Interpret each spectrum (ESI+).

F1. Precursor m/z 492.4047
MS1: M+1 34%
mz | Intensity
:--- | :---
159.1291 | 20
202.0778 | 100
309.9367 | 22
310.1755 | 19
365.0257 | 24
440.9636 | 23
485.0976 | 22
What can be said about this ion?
Ion formula probably C30H54NO4+. A better scan would help confirm this. Much of the strong signal is not assigned to this ion. Retention 6.7 min. CE 23.

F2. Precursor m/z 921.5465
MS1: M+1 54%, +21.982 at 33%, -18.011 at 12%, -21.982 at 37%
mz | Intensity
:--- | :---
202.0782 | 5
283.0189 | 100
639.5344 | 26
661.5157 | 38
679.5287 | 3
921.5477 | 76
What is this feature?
Ion C48H83NaO13P+, likely [M+Na]+ of C48H83O13P; structure open. Class: Glycerophospholipids. (p = 0.87). Retention 6.7 min. CE 23.

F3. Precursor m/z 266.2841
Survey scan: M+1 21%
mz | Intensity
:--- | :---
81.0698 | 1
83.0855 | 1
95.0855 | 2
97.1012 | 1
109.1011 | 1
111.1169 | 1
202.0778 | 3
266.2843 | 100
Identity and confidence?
The ion is C18H36N+. (p = 1.00). Retention 6.7 min. CE 23.

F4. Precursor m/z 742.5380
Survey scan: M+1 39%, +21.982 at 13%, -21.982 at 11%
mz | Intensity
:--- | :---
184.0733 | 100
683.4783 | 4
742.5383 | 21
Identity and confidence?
Ion formula probably C41H77NO8P+. Class: Glycerophospholipids. (p = 0.80). Retention 6.7 min. CE 23.

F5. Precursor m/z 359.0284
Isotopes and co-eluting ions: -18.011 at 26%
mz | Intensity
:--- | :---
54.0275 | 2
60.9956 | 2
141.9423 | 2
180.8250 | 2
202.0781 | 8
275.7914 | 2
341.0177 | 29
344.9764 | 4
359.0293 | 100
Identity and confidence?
Reads as siloxane background ion. (p = 0.95). Retention 6.7 min. CE 23.

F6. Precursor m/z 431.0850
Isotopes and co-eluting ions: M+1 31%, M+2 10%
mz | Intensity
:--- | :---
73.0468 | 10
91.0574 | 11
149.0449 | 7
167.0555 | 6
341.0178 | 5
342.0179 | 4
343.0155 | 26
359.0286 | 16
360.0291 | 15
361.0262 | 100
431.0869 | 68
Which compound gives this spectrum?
Reads as metal adduct ion. (p = 0.54). Retention 6.7 min. CE 23.

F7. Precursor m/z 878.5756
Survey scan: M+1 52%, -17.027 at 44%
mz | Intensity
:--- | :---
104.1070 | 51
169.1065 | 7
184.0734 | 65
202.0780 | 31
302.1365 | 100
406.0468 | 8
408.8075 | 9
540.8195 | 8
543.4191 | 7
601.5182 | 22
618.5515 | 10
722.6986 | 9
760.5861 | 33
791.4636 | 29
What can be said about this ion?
A weak lead: PI 34:1, C43H81O13P, [M+CH3CN+H]+. This ion alone may not settle the call. (p = 0.65). Retention 6.7 min. CE 23.

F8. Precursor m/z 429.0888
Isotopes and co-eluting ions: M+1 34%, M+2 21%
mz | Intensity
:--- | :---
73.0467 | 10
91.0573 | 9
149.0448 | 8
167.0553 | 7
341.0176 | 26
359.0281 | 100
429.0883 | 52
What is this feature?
Reads as siloxane background ion. (p = 0.95). Retention 6.7 min. CE 23.

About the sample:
Organism or sample type: Homo sapiens
MS platform: Thermo Orbitrap Exploris 240
Run details: time: 24 hours post infection; strain: HFF-hTERT fibroblasts; treatment: HCMV infection (TB40/E-GFP); material: cultured fibroblast cells; sample source: Primary human fibroblast cells (HFF)
Title: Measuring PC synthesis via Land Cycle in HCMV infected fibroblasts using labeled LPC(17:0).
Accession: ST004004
